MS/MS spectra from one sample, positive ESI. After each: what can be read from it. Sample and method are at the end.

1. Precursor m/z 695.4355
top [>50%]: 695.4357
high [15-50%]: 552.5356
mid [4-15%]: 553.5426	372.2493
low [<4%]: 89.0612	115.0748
Best ion formula, uncertain: C36H64NaO11+. This ion alone may not settle the call. Retention time: 461 s.

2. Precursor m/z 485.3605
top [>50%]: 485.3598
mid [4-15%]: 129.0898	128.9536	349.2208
The ion is C29H50NaO4+. This ion alone may not settle the call. Retention time: 488 s.

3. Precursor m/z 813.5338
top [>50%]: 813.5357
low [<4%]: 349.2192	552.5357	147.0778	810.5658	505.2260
Best ion formula, uncertain: C42H78NaO13+. This ion alone may not settle the call. Retention time: 464 s.

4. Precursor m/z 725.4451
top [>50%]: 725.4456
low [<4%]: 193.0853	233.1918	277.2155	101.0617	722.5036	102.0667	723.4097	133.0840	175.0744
The ion is C37H66NaO12+. This ion alone may not settle the call. Retention time: 444 s.

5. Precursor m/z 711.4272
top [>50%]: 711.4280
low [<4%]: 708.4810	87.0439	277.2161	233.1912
Best ion formula, uncertain: C36H64NaO12+. Confidence 0.59. Retention time: 426 s.
Peak assignments: 87.0439: C4H7O2+ | 233.1912: C16H25O+ | 277.2161: C18H29O2+ | 711.4280: precursor
Structure candidates for C36H64O12 [M+Na]+, most likely first: CCCCCCCCc1ccc(OCCOCCOCCOCCOCCOCCOCCOCCOCCOCCOC(C)=O)cc1: 41% | something else: 59%

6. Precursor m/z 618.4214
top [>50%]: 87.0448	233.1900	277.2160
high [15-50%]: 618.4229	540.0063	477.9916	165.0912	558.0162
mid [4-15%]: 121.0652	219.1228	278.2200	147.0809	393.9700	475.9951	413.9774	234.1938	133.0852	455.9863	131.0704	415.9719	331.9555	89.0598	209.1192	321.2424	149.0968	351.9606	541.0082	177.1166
Tentatively CCCCCCCCc1ccc(OCCOCCOCCOCCOCCOCCOCCOCCOC(C)=O)cc1 or a related isomer (C32H56O10, [M+NH4]+). Confidence 0.51. Retention time: 431 s.
Peak assignments: 87.0448: C4H7O2+ | 89.0598: C4H9O2+ | 121.0652: C8H9O+ | 131.0704: C6H11O3+ | 133.0852: C6H13O3+ | 147.0809: C10H11O+ | 149.0968: C10H13O+ | 165.0912: C10H13O2+ | 219.1228: C10H19O5+ | 233.1900: C16H25O+ | 277.2160: C18H29O2+ | 321.2424: C20H33O3+ | 618.4229: precursor
Structure candidates for C32H56O10 [M+NH4]+, most likely first: CCCCCCCCc1ccc(OCCOCCOCCOCCOCCOCCOCCOCCOC(C)=O)cc1: 28% | CC(=O)OCCOCCOCCOCCOCCOCCOCCOCCOc1ccc(C(C)(C)CC(C)(C)C)cc1 (in silico): 11% | something else: 61%

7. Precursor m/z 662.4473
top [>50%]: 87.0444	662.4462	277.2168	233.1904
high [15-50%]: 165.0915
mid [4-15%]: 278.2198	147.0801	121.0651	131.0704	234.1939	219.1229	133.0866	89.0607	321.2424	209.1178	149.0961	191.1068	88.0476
Tentatively CCCCCCCCc1ccc(OCCOCCOCCOCCOCCOCCOCCOCCOCCOC(C)=O)cc1 or a related isomer (C34H60O11, [M+NH4]+). Confidence 0.52. Retention time: 429 s.
Peak assignments: 87.0444: C4H7O2+ | 89.0607: C4H9O2+ | 121.0651: C8H9O+ | 131.0704: C6H11O3+ | 133.0866: C6H13O3+ | 147.0801: C10H11O+ | 149.0961: C10H13O+ | 165.0915: C10H13O2+ | 191.1068: C12H15O2+ | 209.1178: C12H17O3+ | 219.1229: C10H19O5+ | 233.1904: C16H25O+ | 277.2168: C18H29O2+ | 321.2424: C20H33O3+ | 662.4462: precursor
Structure candidates for C34H60O11 [M+NH4]+, most likely first: CCCCCCCCc1ccc(OCCOCCOCCOCCOCCOCCOCCOCCOCCOC(C)=O)cc1: 22% | CC(=O)OCCOCCOCCOCCOCCOCCOCCOCCOCCOc1ccc(C(C)(C)CC(C)(C)C)cc1 (in silico): 6% | something else: 72%

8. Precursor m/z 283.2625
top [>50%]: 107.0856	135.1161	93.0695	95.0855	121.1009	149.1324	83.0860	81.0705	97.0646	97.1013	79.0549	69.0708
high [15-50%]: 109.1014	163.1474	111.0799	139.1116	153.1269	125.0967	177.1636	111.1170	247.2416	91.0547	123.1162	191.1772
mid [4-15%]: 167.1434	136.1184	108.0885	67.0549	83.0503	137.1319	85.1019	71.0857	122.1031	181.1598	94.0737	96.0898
Ion C18H35O2+, likely [M+H]+ of C18H34O2; structure open. Likely class: Fatty Acyls. Confidence 0.86. Retention time: 424 s.
Peak assignments: 67.0549: C5H7+ | 69.0708: C5H9+ | 71.0857: C5H11+ | 79.0549: C6H7+ | 81.0705: C6H9+ | 83.0860: C6H11+ | 85.1019: C6H13+ | 91.0547: C7H7+ | 93.0695: C7H9+ | 95.0855: C7H11+ | 97.0646: C6H9O+ | 97.1013: C7H13+ | 107.0856: C8H11+ | 109.1014: C8H13+ | 111.0799: C7H11O+ | 111.1170: C8H15+ | 121.1009: C9H13+ | 123.1162: C9H15+ | 125.0967: C8H13O+ | 135.1161: C10H15+ | 137.1319: C10H17+ | 139.1116: C9H15O+ | 149.1324: C11H17+ | 153.1269: C10H17O+ | 167.1434: C11H19O+ | 181.1598: C12H21O+ | 247.2416: C18H31+ loss of 2 H2O

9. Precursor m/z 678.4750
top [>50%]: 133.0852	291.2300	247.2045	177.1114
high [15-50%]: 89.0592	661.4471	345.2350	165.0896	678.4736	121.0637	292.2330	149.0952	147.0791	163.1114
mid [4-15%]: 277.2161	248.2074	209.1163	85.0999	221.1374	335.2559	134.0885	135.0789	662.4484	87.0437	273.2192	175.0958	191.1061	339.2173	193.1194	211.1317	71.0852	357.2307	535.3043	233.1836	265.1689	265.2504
Precursor loses NH3 to 661.4471. Small ions: 89.0592 C4H9O2+, 87.0437 C4H7O2+, 71.0852 C5H11+. Commonly read as 89.0592 (polyethylene glycol unit), though other structures fit. Retention time: 422 s.

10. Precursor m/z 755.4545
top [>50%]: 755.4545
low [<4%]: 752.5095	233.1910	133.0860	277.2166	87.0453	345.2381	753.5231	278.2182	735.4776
The ion is C38H68NaO13+. This ion alone may not settle the call. Retention time: 428 s.

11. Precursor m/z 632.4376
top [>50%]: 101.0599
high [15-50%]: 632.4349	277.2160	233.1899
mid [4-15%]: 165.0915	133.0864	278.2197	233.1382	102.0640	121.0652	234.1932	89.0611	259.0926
Tentatively CCCCCCCCc1ccc(OCCOCCOCCOCCOCCOCCOCCOCCC(=O)OCC)cc1 or a related isomer (C33H58O10, [M+NH4]+). Confidence 0.51. Retention time: 447 s.
Peak assignments: 101.0599: C5H9O2+ | 121.0652: C8H9O+ | 133.0864: C6H13O3+ | 165.0915: C10H13O2+ | 233.1382: C11H21O5+ | 233.1899: C16H25O+ | 277.2160: C18H29O2+ | 632.4349: precursor
Structure candidates for C33H58O10 [M+NH4]+, most likely first: CCC(=O)OCCOCCOCCOCCOCCOCCOCCOCCOc1ccc(C(C)(C)CC(C)(C)C)cc1 (in silico): 8% | CCCCCCCCc1ccc(OCCOCCOCCOCCOCCOCCOCCOCCC(=O)OCC)cc1: 3% | something else: 89%

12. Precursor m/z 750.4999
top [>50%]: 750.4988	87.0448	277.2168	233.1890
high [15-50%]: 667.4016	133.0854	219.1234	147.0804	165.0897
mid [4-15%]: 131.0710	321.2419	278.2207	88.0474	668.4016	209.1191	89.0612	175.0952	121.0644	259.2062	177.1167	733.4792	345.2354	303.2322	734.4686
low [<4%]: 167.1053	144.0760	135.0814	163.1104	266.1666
Tentatively CCCCCCCCc1ccc(OCCOCCOCCOCCOCCOCCOCCOCCOCCOCCOCCOC(C)=O)cc1 or a related isomer (C38H68O13, [M+NH4]+). Confidence 0.51. Retention time: 428 s.
Peak assignments: 87.0448: C4H7O2+ | 121.0644: C8H9O+ | 131.0710: C6H11O3+ | 133.0854: C6H13O3+ | 135.0814: C9H11O+ | 147.0804: C10H11O+ | 219.1234: C10H19O5+ | 259.2062: C18H27O+ | 277.2168: C18H29O2+ | 303.2322: C20H31O2+ | 321.2419: C20H33O3+ | 734.4686: C37H68NO13+ loss of CH4 | 750.4988: precursor
Structure candidates for C38H68O13 [M+NH4]+, most likely first: CCCCCCCCc1ccc(OCCOCCOCCOCCOCCOCCOCCOCCOCCOCCOCCOC(C)=O)cc1: 30% | CC(=O)OCCOCCOCCOCCOCCOCCOCCOCCOCCOCCOCCOc1ccc(C(C)(C)CC(C)(C)C)cc1 (in silico): 11% | something else: 59%

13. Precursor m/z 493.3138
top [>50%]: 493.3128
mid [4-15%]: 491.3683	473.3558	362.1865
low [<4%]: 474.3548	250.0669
The ion is C26H46NaO7+. This ion alone may not settle the call. Retention time: 504 s.

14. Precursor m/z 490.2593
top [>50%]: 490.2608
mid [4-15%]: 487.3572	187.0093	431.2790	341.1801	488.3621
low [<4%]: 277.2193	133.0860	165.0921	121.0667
Best ion formula, uncertain: C25H41NNaO5S+. This ion alone may not settle the call. Confidence 0.59. Retention time: 450 s.
Peak assignments: 165.0921: C10H13O2+ | 277.2193: C15H33O2S+ | 341.1801: C18H29O4S+ | 431.2790: C24H40NaO5+ loss of CHNS | 490.2608: precursor

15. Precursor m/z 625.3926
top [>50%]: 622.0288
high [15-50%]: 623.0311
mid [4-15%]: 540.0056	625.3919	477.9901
Best ion formula, uncertain: C32H58NaO10+. This ion alone may not settle the call. Much of the strong signal is not assigned to this ion. Retention time: 505 s.

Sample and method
Organism or sample type: Homo sapiens
Acquired on: maXis
Preparation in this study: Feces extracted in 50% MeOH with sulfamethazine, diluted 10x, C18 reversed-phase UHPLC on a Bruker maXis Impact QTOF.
Extract: 50% methanol
Method: C18 RP-UHPLC, Bruker maXis Impact
Treatment: with buffer
Material: feces
Clinical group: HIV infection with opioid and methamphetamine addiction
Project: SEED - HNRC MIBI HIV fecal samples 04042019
